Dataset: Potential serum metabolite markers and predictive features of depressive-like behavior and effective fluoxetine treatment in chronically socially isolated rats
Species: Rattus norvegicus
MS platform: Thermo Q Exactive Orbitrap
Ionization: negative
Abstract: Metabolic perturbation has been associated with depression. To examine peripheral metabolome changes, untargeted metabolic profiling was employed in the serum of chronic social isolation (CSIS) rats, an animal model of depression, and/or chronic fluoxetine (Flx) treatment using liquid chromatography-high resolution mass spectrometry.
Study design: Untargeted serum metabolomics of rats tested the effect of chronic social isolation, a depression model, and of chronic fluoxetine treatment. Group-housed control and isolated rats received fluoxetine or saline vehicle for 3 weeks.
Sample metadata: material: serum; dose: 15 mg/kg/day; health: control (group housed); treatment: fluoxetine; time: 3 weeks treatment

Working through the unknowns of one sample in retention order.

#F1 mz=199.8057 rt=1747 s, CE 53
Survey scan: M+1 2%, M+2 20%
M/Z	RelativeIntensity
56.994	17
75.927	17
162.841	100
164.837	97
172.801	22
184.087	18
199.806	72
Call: Reads as inorganic or metal-containing ion.

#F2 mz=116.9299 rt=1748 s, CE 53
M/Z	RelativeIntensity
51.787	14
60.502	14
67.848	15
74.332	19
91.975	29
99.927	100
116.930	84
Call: Reads as inorganic or metal-containing ion. A better scan would help confirm this. The spectrum may be mixed.

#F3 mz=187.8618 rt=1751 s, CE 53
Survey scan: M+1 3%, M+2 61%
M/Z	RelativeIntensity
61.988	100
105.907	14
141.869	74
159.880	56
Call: Reads as inorganic or metal-containing ion. A better scan would help confirm this.

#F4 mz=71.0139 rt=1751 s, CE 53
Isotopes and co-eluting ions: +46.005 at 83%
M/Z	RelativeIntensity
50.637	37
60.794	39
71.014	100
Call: Ion formula probably C3H3O2-. This ion alone may not settle the call.

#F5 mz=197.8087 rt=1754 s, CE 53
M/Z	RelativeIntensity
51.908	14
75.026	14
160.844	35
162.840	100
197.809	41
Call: Reads as inorganic or metal-containing ion.

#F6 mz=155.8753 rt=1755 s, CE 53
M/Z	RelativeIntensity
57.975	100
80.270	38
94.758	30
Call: Reads as inorganic or metal-containing ion. A better scan would help confirm this.

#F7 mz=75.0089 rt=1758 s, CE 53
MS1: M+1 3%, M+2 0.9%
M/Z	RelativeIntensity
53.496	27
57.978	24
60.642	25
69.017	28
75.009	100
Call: Ion formula C2H3O3-; adduct and structure open. A better scan would help confirm this. Much of the strong signal is not assigned to this ion.

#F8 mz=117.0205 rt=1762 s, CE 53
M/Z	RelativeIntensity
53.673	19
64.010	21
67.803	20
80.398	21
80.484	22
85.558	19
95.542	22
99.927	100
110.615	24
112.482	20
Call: Reads as inorganic or metal-containing ion. A better scan would help confirm this. The spectrum may be mixed.

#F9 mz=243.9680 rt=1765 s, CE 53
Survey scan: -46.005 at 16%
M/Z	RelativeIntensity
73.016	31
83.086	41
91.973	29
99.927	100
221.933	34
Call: Reads as inorganic or metal-containing ion.

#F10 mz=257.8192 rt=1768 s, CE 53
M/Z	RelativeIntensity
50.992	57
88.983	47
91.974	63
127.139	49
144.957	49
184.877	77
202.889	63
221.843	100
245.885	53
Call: Reads as inorganic or metal-containing ion.

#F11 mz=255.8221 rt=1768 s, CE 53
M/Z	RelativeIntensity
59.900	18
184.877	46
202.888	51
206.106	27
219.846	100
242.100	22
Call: Reads as inorganic or metal-containing ion.

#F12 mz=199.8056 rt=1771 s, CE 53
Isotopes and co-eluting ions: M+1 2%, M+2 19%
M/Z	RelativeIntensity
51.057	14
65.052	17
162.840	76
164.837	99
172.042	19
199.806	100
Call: Reads as inorganic or metal-containing ion.

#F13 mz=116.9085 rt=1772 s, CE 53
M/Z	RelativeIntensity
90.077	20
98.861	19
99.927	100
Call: Reads as inorganic or metal-containing ion. A better scan would help confirm this. The spectrum may be mixed.

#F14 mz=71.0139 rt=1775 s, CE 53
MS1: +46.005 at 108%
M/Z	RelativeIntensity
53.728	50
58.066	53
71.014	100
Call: Ion formula probably C3H3O2-. This ion alone may not settle the call. Much of the strong signal is not assigned to this ion.

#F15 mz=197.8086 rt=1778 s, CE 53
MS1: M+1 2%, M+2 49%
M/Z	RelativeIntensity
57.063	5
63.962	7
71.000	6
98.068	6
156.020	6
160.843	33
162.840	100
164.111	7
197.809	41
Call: Reads as inorganic or metal-containing ion. A better scan would help confirm this.

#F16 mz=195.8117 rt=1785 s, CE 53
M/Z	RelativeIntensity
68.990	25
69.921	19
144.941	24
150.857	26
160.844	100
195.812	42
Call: Reads as inorganic or metal-containing ion.

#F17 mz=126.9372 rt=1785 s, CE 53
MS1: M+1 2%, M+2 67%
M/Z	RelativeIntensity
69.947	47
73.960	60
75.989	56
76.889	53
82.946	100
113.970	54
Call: Reads as inorganic or metal-containing ion.

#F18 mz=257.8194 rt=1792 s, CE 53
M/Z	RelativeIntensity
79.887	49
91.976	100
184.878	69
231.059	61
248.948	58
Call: Reads as inorganic or metal-containing ion.

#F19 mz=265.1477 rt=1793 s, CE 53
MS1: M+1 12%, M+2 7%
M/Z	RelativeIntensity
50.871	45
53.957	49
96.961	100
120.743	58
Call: Ion formula probably C12H25O4S-. A better scan would help confirm this. Much of the strong signal is not assigned to this ion.

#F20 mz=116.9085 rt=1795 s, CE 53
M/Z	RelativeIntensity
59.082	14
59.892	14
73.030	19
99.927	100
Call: Reads as inorganic or metal-containing ion. The spectrum may be mixed.

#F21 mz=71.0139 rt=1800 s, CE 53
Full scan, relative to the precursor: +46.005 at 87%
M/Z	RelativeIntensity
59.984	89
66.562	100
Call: Ion formula probably C3H3O2-. This ion alone may not settle the call. Much of the strong signal is not assigned to this ion.

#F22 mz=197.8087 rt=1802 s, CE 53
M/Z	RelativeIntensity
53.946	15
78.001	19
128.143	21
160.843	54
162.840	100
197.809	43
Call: Reads as inorganic or metal-containing ion.

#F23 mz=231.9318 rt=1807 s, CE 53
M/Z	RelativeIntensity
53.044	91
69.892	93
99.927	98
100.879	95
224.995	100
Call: Reads as inorganic or metal-containing ion.

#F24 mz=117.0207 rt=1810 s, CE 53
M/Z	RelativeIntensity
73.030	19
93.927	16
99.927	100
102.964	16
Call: Reads as inorganic or metal-containing ion. The spectrum may be mixed.

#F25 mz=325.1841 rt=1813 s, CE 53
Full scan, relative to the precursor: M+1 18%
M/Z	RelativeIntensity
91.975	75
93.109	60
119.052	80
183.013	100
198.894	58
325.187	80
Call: Ion formula probably C18H29O3S-. Much of the strong signal is not assigned to this ion.
